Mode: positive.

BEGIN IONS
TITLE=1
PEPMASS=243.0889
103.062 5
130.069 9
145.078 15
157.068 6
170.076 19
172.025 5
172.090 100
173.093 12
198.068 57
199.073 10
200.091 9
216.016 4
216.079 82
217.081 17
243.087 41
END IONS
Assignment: [M+H]+ of C12H10N4O2, probably lumichrome, Cc1cc2nc3[nH]c(=O)[nH]c(=O)c3nc2cc1C. It comes off at 3.4 min.

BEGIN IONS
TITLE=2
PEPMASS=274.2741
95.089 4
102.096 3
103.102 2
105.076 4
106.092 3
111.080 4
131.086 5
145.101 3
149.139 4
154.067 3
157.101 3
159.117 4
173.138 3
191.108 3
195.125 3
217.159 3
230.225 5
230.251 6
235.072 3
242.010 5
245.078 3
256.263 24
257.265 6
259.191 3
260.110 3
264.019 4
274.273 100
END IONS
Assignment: Ion formula C16H36NO2+; adduct and structure open. It comes off at 4.8 min.

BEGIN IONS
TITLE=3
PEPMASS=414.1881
104.109 24
125.002 12 C2H6O4P+
147.058 5
152.017 6
184.076 100
185.065 5
207.041 5 C7H12O5P+
209.089 7
215.126 5
225.095 6
228.109 7
231.094 6
231.124 6 C11H19O5+
236.993 5
342.253 5
414.184 7
END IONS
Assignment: A weak lead: LPC 8:1;O2, C16H32NO9P, [M+H]+. Confidence 0.78. It comes off at 2.5 min.

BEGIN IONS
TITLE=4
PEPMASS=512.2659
126.024 100
145.105 23 C8H17S+
147.120 24 C8H19S+
157.104 18 C9H17S+
159.120 22 C9H19S+
161.137 27 C9H21S+
175.116 17 C9H19OS+
185.135 23 C11H21S+
189.132 18 C10H21OS+
199.148 35 C15H19+
208.067 57
209.138 30
213.162 30
227.143 23 C16H19O+
251.178 22 C19H23+
253.197 76 C19H25+
255.179 21 C15H27OS+
271.203 38
317.226 18 C24H29+
333.217 26
335.234 54
337.247 40
351.230 30
353.245 25
369.239 25
387.256 25
460.249 20
462.264 35
END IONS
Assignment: Best ion formula, uncertain: C26H42NO7S+. Likely class: Steroids and steroid derivatives. Confidence 0.88. It comes off at 4.0 min.

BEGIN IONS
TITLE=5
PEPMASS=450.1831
104.109 18
125.097 8 C8H13O+
146.986 10 C4H4O4P+
171.057 4
176.997 8
184.077 12 C12H10NO+
189.106 9
245.146 7
267.119 17 C12H20NaO5+
368.186 4 C15H31NO7P+ loss of C2H3NaO2
391.051 8
391.112 100 C14H25NaO9P+ loss of C3H9N
392.117 16
END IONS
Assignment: Probably LPC 9:1;O2, C17H34NO9P, as [M+Na]+. Confidence 0.87. It comes off at 2.9 min.

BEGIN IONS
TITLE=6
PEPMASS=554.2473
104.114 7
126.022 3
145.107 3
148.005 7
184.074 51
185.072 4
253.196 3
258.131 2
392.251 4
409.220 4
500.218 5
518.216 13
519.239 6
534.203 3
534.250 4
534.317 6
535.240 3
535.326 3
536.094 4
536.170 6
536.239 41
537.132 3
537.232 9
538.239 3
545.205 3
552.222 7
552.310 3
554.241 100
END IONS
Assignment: Neutral losses: H2O to 536.239, 3 H2O to 500.218. Candidate ion formulas, none certain: C27H37N3NaO8+ (52% of fragment height). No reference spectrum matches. It comes off at 3.9 min.

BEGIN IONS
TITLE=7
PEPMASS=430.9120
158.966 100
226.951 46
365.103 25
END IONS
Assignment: Likely salt cluster ion: C6O6F9Na4+. Confidence 0.95. It comes off at 0.2 min.

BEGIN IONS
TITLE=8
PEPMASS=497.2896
126.025 69
133.104 11 C7H17S+
135.120 19
147.118 19 C11H15+
149.135 19
159.118 14 C12H15+
161.134 22 C12H17+
163.151 13
175.150 26 C13H19+
177.130 17
187.149 12 C14H19+
189.166 19 C14H21+
199.151 13
201.165 75 C15H21+
208.066 51
211.149 17 C16H19+
213.169 12 C13H25S+
215.181 48 C16H23+
229.162 15 C13H25OS+
229.195 11 C17H25+
262.112 11
288.128 13
300.124 10
302.139 12
321.257 28 C24H33+
339.267 59 C24H35O+
464.281 100
465.281 12
END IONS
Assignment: C27H45O6S+; most likely C27H48O8S as [M+H-2H2O]+. No structure assigned. Likely class: Steroids and steroid derivatives. A better scan would help confirm this. Confidence 0.77. It comes off at 4.8 min.
Chance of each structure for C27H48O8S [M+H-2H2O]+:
CC(COS(=O)(=O)O)C(O)CCC(C)C1CCC2C3C(O)CC4CC(O)CCC4(C)C3CC(O)C12C (4%)
CC(CO)C(CCC(C)C1CCC2C3C(O)CC4CC(O)CCC4(C)C3CC(O)C12C)OS(=O)(=O)O (in silico) (4%)
5b-Cyprinol sulfate, CC(CCCC(CO)COS(=O)(=O)O)C1CCC2C3C(O)CC4CC(O)CCC4(C)C3CC(O)C12C (3%)
not listed (89%)

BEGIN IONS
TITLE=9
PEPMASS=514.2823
126.025 44
145.102 12 C11H13+
157.103 12 C12H13+
159.120 15 C9H19S+
185.135 16 C11H21S+
197.135 15 C12H21S+
199.150 30 C15H19+
208.064 32 C7H14NO4S+
209.134 14 C16H17+
213.165 20 C16H21+
225.164 13 C17H21+
227.144 30 C16H19O+
235.151 15
243.138 23 C16H19O2+
245.156 16 C16H21O2+
253.158 19 C18H21O+
307.242 34 C23H31+
317.226 29 C24H29+
335.235 100
336.242 23 C16H34NO6+
337.250 15
353.246 84
354.251 18
460.249 39
461.251 13
462.264 22
478.261 40 C26H40NO5S+ loss of 2 H2O
496.267 15
END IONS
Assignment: Ion formula C26H44NO7S+; adduct and structure open. Likely class: Steroids and steroid derivatives. Confidence 1.00. It comes off at 4.0 min.

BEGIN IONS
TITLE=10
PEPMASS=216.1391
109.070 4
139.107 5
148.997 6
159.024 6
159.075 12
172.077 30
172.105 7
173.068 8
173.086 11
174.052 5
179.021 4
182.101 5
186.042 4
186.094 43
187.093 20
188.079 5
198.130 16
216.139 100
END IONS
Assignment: Best ion formula, uncertain: C14H18NO+. It comes off at 4.0 min.

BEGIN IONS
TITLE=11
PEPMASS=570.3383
104.111 17
184.075 100 C5H15NO4P+
185.078 8
568.326 8
END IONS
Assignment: A weak lead: LPC 18:1;O3, C26H52NO10P, [M+H]+. Confidence 0.90. It comes off at 4.0 min.

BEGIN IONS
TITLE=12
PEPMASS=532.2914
126.025 95
147.122 21 C8H19S+
157.103 22 C12H13+
159.119 30 C12H15+
161.134 50 C12H17+
177.130 26 C9H21OS+
185.136 36 C11H21S+
187.151 20
199.145 27
208.065 76 C7H14NO4S+
227.143 26 C16H19O+
253.192 19
300.125 21
317.228 23 C24H29+
319.239 34
335.237 90 C24H31O+
336.238 19
337.254 91 C24H33O+
338.253 26
353.246 29 C24H33O2+
355.263 38 C24H35O2+
460.252 65 C26H38NO4S+ loss of H8O4
461.259 18 C23H41O7S+ loss of C3H5NO
462.265 100
478.249 48 C22H40NO8S+ loss of C4H6
480.275 49
518.225 44
519.212 18
END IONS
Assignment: C26H46NO8S+; most likely C26H45NO8S as [M+H]+. No structure assigned. Likely class: Steroids and steroid derivatives. Confidence 0.82. It comes off at 3.9 min.

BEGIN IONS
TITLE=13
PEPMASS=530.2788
126.025 59
145.106 13 C8H17S+
147.121 13 C8H19S+
159.120 17 C9H19S+
171.117 12 C13H15+
197.132 34 C15H17+
199.148 23 C15H19+
208.065 17 C7H14NO4S+
211.150 12 C16H19+
213.165 24 C16H21+
215.146 13 C12H23OS+
224.060 27 C7H14NO5S+
225.126 14
227.147 12 C13H23OS+
227.175 12
253.162 13 C15H25OS+
253.196 38 C19H25+
281.228 14 C21H29+
307.238 40
325.255 11
333.219 12
335.236 42 C24H31O+
351.234 19 C24H31O2+
353.247 14 C24H33O2+
460.251 32
476.251 11 C26H38NO5S+ loss of 3 H2O
478.261 100
479.264 22
END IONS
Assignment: Best ion formula, uncertain: C26H44NO8S+. Likely class: Steroids and steroid derivatives. A better scan would help confirm this. Confidence 0.84. It comes off at 4.0 min.

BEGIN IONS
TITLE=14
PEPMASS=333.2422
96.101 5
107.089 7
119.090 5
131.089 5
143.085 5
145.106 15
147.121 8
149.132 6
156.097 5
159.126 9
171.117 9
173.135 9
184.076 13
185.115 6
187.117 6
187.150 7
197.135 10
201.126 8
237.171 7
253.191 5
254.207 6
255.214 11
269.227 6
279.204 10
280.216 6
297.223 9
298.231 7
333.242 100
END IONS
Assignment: Neutral losses: 2 H2O to 297.223, CH2O2 + H2O to 269.227. No confident formula. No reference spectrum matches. It comes off at 3.9 min.

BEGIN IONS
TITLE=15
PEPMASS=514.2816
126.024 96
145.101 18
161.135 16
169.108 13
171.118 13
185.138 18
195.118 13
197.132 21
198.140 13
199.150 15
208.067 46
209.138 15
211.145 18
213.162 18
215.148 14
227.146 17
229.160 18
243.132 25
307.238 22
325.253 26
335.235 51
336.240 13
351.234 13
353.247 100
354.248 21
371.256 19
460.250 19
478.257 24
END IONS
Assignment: C26H44NO7S+; most likely C26H43NO7S as [M+H]+. No structure assigned. It comes off at 3.6 min.

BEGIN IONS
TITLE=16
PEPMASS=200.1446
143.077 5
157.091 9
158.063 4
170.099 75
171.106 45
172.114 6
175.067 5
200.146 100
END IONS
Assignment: Best ion formula, uncertain: C14H18N+. A better scan would help confirm this. It comes off at 3.4 min.

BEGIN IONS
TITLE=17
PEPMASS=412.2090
104.111 26
125.000 10 C2H6O4P+
166.069 4
184.076 100 C12H10NO+
185.079 12
229.145 5 C12H21O4+
239.126 6
241.086 4 C8H18O6P+
258.110 6 C8H21NO6P+
337.210 4
END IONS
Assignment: C17H35NO8P+; most likely C17H34NO8P as [M+H]+. No structure assigned. Likely class: Glycerophospholipids. A better scan would help confirm this. Confidence 0.90. It comes off at 2.9 min.

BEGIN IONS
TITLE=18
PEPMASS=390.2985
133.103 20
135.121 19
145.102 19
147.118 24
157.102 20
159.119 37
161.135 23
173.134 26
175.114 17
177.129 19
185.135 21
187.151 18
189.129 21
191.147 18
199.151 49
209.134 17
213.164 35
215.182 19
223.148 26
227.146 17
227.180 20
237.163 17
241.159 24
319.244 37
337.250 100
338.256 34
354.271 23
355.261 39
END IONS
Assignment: Ion formula C24H40NO3+; adduct and structure open. A better scan would help confirm this. Some main peaks are unassigned, so the spectrum may be mixed. It comes off at 4.8 min.

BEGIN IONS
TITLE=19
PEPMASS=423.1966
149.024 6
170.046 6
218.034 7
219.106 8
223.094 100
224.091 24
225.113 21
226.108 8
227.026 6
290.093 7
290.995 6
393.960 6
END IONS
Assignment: Candidate ion formulas, none certain: C17H31N2O10+ (89% of fragment height). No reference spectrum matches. It comes off at 1.7 min.

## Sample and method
Source given for the study: animalia
Acquired on: maXis
Preparation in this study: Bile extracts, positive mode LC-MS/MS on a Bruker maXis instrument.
Method: positive mode LC-MS/MS, maXis
Material: bile
Study: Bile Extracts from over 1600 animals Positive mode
Tags: Bile Acids, Animals, Bile Salts
